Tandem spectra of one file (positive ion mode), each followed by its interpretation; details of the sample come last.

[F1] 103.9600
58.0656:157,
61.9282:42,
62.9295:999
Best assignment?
Likely inorganic or metal-containing ion. Confidence 0.80. Observed at 11.8 min.

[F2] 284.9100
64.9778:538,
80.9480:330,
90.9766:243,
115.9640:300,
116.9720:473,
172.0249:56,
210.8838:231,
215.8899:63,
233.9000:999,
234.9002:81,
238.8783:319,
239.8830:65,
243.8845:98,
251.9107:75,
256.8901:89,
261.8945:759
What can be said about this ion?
Likely inorganic or metal-containing ion. Confidence 0.80. Observed at 11.8 min.

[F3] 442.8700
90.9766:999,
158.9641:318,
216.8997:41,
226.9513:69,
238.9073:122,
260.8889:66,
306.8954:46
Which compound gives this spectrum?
Likely inorganic or metal-containing ion. Confidence 0.80. Observed at 11.8 min.

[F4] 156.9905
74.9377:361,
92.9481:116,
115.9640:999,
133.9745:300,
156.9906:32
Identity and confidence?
Likely inorganic or metal-containing ion. Confidence 0.80. Observed at 11.8 min.

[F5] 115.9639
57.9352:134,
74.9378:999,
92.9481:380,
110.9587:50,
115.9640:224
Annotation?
Likely inorganic or metal-containing ion. Confidence 0.80. Observed at 11.8 min.

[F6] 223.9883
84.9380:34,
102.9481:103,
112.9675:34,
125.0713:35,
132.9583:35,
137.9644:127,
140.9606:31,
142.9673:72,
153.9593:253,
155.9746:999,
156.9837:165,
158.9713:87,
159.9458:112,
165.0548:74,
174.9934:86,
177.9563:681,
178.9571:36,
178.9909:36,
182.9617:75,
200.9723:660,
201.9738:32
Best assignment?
Likely inorganic or metal-containing ion. Confidence 0.80. Observed at 11.8 min.

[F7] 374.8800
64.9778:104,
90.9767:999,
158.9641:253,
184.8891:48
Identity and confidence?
Likely inorganic or metal-containing ion. Confidence 0.80. Observed at 11.9 min.

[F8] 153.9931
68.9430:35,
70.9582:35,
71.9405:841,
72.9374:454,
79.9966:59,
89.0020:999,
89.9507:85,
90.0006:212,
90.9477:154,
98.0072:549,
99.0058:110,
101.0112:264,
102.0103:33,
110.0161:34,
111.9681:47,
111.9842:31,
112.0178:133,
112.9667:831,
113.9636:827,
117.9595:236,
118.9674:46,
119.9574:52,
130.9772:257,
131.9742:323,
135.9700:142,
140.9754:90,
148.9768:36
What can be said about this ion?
Likely inorganic or metal-containing ion. This scan alone may not settle the call. Confidence 0.78. Observed at 11.9 min.

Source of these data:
MS platform: Q Exactive
Run type: blank
Title: ONR Primary - Rat - fecal
Accession: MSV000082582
